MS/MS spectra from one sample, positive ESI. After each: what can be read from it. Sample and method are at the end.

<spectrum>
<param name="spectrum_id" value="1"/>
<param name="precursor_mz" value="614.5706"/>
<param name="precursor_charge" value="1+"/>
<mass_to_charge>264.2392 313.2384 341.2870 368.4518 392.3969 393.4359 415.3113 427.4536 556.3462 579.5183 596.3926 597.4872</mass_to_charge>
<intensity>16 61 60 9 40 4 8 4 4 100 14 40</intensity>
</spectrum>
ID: Tentative composition C37H76NO5+. A better scan would help confirm this. Retention 24.2 min.

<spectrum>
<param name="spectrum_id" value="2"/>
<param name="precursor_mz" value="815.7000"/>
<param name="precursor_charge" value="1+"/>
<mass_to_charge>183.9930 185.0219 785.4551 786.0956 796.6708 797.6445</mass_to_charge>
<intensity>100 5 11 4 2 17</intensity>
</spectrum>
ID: Tentative composition C47H96N2O6P+. A better scan would help confirm this. Retention 23.7 min.

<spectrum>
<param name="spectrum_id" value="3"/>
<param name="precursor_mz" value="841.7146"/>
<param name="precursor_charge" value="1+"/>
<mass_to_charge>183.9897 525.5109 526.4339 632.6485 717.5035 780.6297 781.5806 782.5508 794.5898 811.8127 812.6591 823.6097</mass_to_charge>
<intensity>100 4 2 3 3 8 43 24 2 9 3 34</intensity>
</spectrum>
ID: Tentative composition C49H98N2O6P+. A better scan would help confirm this. Retention 24.1 min.

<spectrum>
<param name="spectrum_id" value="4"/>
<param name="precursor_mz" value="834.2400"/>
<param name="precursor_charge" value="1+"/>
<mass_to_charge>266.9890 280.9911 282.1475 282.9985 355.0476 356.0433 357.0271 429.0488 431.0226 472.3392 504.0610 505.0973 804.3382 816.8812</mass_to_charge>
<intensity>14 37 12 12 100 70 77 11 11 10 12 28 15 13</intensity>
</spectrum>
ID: Reads as siloxane background ion. A better scan would help confirm this. (p = 0.93). Retention 23.5 min.

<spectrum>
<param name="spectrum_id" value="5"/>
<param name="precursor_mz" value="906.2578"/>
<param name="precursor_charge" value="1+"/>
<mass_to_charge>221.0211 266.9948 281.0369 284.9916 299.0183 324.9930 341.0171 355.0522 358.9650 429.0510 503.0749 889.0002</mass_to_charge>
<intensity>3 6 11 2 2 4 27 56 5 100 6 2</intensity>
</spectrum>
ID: Reads as siloxane background ion. A better scan would help confirm this. (p = 0.93). Retention 24.0 min.

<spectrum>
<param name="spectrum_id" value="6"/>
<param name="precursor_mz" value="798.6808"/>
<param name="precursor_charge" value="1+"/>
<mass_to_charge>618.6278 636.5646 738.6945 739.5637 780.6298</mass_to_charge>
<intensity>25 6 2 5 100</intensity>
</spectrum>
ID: Tentative composition C47H92NO8+. Retention 24.0 min.

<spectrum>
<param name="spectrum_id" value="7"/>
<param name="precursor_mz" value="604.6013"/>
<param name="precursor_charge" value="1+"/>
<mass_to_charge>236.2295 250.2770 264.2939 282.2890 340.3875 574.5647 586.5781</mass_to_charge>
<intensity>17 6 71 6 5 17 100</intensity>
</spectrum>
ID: Tentative composition C40H78NO2+. A better scan would help confirm this. Some main peaks are unassigned, so the spectrum may be mixed. Retention 24.4 min.

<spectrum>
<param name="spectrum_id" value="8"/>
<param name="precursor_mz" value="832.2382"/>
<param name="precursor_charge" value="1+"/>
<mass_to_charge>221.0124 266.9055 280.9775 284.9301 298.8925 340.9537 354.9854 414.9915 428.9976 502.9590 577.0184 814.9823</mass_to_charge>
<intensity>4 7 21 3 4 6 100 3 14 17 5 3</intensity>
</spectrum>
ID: Reads as siloxane background ion. A better scan would help confirm this. (p = 0.93). Retention 23.5 min.

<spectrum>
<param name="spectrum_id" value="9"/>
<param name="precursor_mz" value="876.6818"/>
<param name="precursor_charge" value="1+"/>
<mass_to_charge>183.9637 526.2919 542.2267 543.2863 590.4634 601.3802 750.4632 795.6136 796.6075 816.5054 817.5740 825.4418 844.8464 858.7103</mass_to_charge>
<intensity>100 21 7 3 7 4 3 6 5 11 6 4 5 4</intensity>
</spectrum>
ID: Likely the lipid PC O-44:6 (C52H94NO7P, [M+H]+). A better scan would help confirm this. (p = 0.71). Retention 23.7 min.
Peak assignments: m/z 526.2919 C27H45NO7P+; m/z 183.9637 C2H3NO7P+

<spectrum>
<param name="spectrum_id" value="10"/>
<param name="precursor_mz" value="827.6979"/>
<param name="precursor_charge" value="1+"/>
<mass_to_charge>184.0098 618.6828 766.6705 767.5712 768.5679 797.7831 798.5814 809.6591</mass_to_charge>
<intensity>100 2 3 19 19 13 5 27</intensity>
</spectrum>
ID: Tentative composition C48H96N2O6P+. A better scan would help confirm this. Retention 23.7 min.

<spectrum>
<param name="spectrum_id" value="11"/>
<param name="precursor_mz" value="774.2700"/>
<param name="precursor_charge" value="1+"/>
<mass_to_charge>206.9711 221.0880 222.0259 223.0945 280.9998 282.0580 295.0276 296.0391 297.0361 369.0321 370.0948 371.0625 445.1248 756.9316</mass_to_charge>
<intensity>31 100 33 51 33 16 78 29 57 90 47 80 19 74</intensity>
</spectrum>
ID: Reads as siloxane background ion. A better scan would help confirm this. (p = 0.93). Retention 23.9 min.

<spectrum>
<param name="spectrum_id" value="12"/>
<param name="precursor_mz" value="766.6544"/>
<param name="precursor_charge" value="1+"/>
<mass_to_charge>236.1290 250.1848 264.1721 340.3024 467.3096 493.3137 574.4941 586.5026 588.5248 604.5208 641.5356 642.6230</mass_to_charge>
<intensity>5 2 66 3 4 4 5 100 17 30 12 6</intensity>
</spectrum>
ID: Likely formula C46H89NO8 ([M+H-H2O]+, ion C46H88NO7+). A better scan would help confirm this. (p = 0.92). Retention 23.6 min.
Peak assignments: m/z 641.5356 C38H73O7+; m/z 586.5026 C34H68NO6+; m/z 264.1721 C16H24O3+•

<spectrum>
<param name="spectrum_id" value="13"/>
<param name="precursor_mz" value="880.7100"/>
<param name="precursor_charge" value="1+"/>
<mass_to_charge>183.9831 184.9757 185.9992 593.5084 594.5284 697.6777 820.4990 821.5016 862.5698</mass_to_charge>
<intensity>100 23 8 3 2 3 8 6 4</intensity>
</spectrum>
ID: Tentative composition C52H99NO7P+. A better scan would help confirm this. Some main peaks are unassigned, so the spectrum may be mixed. Retention 23.9 min.

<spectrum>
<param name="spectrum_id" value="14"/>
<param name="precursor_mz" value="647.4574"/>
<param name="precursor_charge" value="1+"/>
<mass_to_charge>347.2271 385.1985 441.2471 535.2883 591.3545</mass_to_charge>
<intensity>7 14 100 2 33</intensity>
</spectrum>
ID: Tentative composition C42H64O3P+. A better scan would help confirm this. Some main peaks are unassigned, so the spectrum may be mixed. Retention 24.5 min.

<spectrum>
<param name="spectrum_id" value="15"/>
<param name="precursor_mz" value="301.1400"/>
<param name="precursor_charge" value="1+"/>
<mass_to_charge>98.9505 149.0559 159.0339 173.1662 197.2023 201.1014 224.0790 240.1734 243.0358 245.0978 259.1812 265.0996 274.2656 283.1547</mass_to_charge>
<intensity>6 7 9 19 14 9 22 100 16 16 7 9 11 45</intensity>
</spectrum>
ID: Ion formula C16H22NaO4+; adduct and structure open. This ion alone may not settle the call. Retention 23.7 min.

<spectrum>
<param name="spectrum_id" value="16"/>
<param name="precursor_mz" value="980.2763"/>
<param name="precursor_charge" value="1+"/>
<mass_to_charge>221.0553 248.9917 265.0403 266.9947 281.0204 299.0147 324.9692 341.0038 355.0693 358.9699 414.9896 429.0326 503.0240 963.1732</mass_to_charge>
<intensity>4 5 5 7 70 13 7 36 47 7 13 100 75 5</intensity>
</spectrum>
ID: Reads as siloxane background ion. A better scan would help confirm this. (p = 0.93). Retention 24.5 min.

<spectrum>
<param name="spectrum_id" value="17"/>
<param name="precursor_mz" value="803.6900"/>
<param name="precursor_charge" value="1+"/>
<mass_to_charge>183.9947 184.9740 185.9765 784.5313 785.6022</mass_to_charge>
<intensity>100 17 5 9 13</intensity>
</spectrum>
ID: Tentative composition C46H94N2O6P+. What was isolated is the M+2 isotope of that ion. Retention 23.9 min.

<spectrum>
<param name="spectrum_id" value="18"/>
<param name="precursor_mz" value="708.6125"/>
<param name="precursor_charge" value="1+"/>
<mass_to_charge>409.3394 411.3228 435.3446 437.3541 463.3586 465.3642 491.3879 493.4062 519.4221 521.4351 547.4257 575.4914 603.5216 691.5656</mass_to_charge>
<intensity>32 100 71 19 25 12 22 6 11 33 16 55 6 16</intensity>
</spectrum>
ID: Tentative composition C43H82NO6+. Some main peaks are unassigned, so the spectrum may be mixed. Retention 24.6 min.

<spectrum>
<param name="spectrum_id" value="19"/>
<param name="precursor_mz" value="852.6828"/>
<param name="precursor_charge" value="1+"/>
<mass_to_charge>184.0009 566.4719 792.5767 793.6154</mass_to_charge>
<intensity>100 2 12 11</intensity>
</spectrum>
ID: Likely formula C50H94NO7P ([M+H]+, ion C50H95NO7P+). A better scan would help confirm this. (p = 0.90). Retention 23.9 min.
Peak assignments: m/z 184.0009 C3H7NO6P+

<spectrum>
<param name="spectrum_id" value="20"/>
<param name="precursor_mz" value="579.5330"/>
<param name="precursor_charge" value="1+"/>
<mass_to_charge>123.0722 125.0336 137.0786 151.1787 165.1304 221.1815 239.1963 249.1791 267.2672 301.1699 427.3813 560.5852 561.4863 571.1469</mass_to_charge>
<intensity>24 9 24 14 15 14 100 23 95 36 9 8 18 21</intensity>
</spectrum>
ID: Ion formula C37H71O4+; adduct and structure open. A better scan would help confirm this. Retention 24.2 min.

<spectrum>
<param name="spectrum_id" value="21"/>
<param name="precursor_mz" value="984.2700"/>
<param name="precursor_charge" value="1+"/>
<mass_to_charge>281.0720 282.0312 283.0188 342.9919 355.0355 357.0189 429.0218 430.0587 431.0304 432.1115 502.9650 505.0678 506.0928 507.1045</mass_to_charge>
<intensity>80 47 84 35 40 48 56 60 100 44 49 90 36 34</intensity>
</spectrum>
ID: Reads as siloxane background ion. A better scan would help confirm this. (p = 0.81). Retention 24.5 min.

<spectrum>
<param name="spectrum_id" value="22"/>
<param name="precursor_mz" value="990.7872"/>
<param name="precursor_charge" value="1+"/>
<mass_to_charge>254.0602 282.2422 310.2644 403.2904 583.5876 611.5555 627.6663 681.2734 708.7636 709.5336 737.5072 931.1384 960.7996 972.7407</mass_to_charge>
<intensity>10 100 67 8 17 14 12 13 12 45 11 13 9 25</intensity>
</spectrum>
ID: Tentative composition C59H109NO8P+. A better scan would help confirm this. (p = 0.70). Retention 23.9 min.
Peak assignments: m/z 310.2644 C23H34+•; m/z 282.2422 C17H32NO2+
Candidates for C59H108NO8P [M+H]+, with the chance of each: CCCCCC=CCC=CCCCCCCC=COCC(COP(=O)(O)OCCNC(=O)CCCCCCCCCCCCCCC)OC(=O)CCCCCCCCCC=CCC=CCCCCC (7%); CCCCCC=CCC=CCC=CCCCCCCC(=O)OC(COC=CCCCCCCCCC=CCCCCCC)COP(=O)(O)OCCNC(=O)CCCCCCCCCCCCCCC (4%); CCCCCC=CCC=CCC=CCCCCC(=O)OC(COC=CCCCCCCCCC=CCCCCCCCC)COP(=O)(O)OCCNC(=O)CCCCCCCCCCCCCCC (4%); CCC=CCC=CCC=CCC=CCCCCCCC(=O)OC(COC=CCCCCCCCCCCCCCCCC)COP(=O)(O)OCCNC(=O)CCCCCCCCCCCCCCC (3%); CCCCCC=CCC=CCC=CCCCCCCC(=O)OC(COC=CCCCCCCC=CCCCCCCCC)COP(=O)(O)OCCNC(=O)CCCCCCCCCCCCCCC (3%); none of these (79%)

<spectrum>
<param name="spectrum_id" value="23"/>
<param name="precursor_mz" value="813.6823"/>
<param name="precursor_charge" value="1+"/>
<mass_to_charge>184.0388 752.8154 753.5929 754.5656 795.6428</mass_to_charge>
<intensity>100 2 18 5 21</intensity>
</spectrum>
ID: Likely formula C47H93N2O6P ([M+H]+, ion C47H94N2O6P+). A better scan would help confirm this. (p = 0.79). Retention 23.5 min.
Peak assignments: m/z 184.0388 C11H6NO2+

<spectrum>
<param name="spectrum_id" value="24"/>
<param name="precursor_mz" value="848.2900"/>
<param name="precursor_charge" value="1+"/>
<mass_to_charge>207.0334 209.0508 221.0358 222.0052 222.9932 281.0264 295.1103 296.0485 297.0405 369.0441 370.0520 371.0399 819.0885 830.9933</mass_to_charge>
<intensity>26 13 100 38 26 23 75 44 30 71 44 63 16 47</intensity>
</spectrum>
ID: Reads as siloxane background ion. A better scan would help confirm this. (p = 0.93). Retention 24.5 min.

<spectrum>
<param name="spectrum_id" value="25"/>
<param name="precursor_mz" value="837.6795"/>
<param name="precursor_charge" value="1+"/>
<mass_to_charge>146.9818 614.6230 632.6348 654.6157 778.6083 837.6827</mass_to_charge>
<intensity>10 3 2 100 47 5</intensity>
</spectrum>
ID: Likely the lipid SM 42:1;O2 (C47H95N2O6P, [M+Na]+). (p = 0.83). Retention 24.2 min.
Peak assignments: m/z 837.6827 C47H95N2NaO6P+ (precursor); m/z 778.6083 C44H86NNaO6P+ (loss of C3H9N); m/z 146.9818 C2H5NaO4P+

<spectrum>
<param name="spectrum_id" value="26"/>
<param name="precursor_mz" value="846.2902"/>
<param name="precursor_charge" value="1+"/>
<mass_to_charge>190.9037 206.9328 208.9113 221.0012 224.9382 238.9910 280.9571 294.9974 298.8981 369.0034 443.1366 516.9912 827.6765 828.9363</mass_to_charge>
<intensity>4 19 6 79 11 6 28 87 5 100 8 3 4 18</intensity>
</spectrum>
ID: Reads as siloxane background ion. A better scan would help confirm this. (p = 0.93). Retention 24.4 min.

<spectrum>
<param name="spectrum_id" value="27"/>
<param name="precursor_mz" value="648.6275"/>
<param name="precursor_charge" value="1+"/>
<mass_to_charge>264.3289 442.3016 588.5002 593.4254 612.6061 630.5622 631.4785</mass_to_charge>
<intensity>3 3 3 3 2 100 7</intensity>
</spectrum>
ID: Tentative composition C42H82NO3+. Some main peaks are unassigned, so the spectrum may be mixed. Retention 24.4 min.

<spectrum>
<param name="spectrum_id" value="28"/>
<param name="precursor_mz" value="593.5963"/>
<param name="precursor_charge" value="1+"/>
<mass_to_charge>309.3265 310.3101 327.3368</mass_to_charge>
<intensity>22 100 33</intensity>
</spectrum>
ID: Likely CCCCCCCCCCCCCCCCCC(=O)NCCNC(=O)CCCCCCCCCCCCCCCCC or a close isomer (C38H76N2O2, [M+H]+). Likely class: Fatty Acyls. (p = 0.75). Retention 23.9 min.
Peak assignments: m/z 327.3368 C20H43N2O+; m/z 310.3101 C20H40NO+; m/z 309.3265 C20H41N2+
Candidates for C38H76N2O2 [M+H]+, with the chance of each: CCCCCCCCCCCCCCCCCC(=O)NCCNC(=O)CCCCCCCCCCCCCCCCC (75%); none of these (25%)

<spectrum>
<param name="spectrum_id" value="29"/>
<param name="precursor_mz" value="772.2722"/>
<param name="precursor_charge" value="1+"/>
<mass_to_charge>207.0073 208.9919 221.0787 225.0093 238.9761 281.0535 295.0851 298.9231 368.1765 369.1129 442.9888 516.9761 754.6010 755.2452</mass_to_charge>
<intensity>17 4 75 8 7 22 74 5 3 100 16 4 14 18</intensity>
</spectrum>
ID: Reads as siloxane background ion. A better scan would help confirm this. (p = 0.93). Retention 23.8 min.

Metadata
Species: Homo sapiens
Acquired on: LTQ Velos ETD
Material: blood plasma
Method: LC-MS/MS lipidomics, positive mode
Clinical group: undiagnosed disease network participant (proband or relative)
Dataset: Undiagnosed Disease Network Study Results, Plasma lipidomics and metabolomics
